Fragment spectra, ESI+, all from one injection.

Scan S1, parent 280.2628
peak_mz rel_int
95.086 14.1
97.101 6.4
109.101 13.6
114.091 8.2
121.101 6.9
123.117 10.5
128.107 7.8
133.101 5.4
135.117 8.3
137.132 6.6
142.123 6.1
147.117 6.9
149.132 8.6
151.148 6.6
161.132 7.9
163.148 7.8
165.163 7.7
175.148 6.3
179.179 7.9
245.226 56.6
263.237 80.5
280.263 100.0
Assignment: Ion C18H34NO+, likely [M+H]+ of C18H33NO; structure open. Elutes at 79.9 min.
Annotated peaks: 95.086 C7H11+ (C11H23NO lost); 97.101 C7H13+ (C11H21NO lost); 109.101 C8H13+ (C10H21NO lost); 114.091 C6H12NO+ (C12H22 lost); 121.101 C9H13+ (C9H21NO lost); 123.117 C9H15+ (C9H19NO lost); 128.107 C7H14NO+ (C11H20 lost); 133.101 C10H13+ (C8H21NO lost); 135.117 C10H15+ (C8H19NO lost); 137.132 C10H17+ (C8H17NO lost); 142.123 C8H16NO+ (C10H18 lost); 147.117 C11H15+ (C7H19NO lost); 149.132 C11H17+ (C7H17NO lost); 151.148 C11H19+ (C7H15NO lost); 163.148 C12H19+ (C6H15NO lost); 165.163 C12H21+ (C6H13NO lost); 179.179 C13H23+ (C5H11NO lost); 245.226 C18H29+ (H2O + NH3 lost); 263.237 C18H31O+ (NH3 lost); 280.263 C18H34NO+ precursor

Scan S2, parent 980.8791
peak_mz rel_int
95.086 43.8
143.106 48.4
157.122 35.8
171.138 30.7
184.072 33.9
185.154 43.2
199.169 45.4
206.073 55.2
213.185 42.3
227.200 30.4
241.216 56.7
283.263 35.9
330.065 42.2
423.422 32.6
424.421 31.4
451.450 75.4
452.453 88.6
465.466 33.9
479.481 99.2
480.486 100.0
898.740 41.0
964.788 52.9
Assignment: Fragments with one fitting formula: 171.138 C10H19O2+, 157.122 C9H17O2+, 95.086 C7H11+. No confident formula. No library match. Elutes at 70.9 min.

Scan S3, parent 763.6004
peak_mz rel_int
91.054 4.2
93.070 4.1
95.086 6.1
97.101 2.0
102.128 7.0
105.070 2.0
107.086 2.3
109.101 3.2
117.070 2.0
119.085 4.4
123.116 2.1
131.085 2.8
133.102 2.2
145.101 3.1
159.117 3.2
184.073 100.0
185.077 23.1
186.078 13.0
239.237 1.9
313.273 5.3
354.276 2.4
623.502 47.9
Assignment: Fragments with one fitting formula: 102.128 C6H16N+, 95.086 C7H11+. No confident formula. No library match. Elutes at 77.3 min.

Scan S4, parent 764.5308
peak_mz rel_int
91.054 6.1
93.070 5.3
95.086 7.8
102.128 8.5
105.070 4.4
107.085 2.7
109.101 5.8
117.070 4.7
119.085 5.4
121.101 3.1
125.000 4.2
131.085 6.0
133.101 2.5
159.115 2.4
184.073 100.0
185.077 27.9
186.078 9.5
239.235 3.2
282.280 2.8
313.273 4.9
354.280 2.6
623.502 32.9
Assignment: Fragments with one fitting formula: 131.085 C10H11+, 119.085 C9H11+, 109.101 C8H13+, 102.128 C6H16N+, 95.086 C7H11+, 93.070 C7H9+, 91.054 C7H7+. No confident formula. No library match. Elutes at 78.5 min.

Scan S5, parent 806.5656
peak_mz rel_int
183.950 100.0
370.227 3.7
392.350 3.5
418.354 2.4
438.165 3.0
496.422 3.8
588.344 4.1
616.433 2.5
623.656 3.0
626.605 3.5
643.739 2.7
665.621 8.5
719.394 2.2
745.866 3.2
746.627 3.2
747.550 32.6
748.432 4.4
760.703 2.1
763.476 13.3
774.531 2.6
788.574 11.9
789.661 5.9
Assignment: Ion formula probably C46H81NO8P+. This scan alone may not settle the call. Some main peaks are unassigned, so the spectrum may be mixed. Elutes at 77.9 min.

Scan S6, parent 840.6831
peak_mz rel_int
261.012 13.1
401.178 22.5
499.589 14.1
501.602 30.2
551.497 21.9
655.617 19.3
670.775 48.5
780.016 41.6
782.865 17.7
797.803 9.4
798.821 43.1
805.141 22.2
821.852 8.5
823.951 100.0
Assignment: Ion formula probably C49H95NO7P+. This scan alone may not settle the call. Elutes at 67.5 min.

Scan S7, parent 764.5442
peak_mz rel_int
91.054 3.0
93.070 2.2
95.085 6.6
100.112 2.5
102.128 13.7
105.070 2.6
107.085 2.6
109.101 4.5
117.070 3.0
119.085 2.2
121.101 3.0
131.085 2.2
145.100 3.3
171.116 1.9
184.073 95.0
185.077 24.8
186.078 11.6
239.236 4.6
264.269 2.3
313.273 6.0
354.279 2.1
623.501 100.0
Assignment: Fragments with one fitting formula: 102.128 C6H16N+, 95.085 C7H11+. No confident formula. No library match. Elutes at 80.8 min.

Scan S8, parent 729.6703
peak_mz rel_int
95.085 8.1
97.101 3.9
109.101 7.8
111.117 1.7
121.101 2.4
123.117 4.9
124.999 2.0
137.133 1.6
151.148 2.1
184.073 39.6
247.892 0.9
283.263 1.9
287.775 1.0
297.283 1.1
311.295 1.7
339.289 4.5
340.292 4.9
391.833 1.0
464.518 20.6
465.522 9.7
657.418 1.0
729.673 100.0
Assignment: Fragments with one fitting formula: 151.148 C11H19+, 123.117 C9H15+, 121.101 C9H13+, 109.101 C8H13+, 97.101 C7H13+, 95.085 C7H11+. No confident formula. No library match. Elutes at 72.1 min.

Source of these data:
Sample origin: Mus musculus
MS platform: LTQ Orbitrap Velos
Preparation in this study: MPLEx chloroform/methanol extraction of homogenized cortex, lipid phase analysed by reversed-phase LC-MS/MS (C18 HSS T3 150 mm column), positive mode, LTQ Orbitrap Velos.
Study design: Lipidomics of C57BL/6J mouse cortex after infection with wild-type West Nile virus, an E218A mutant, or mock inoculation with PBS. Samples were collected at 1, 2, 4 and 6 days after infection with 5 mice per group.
Extract: MPLEx chloroform/methanol, lipid phase
Time: 6 days
Treatment: West Nile virus E218A mutant
Material: brain cortex
Strain: C57BL/6J
Method: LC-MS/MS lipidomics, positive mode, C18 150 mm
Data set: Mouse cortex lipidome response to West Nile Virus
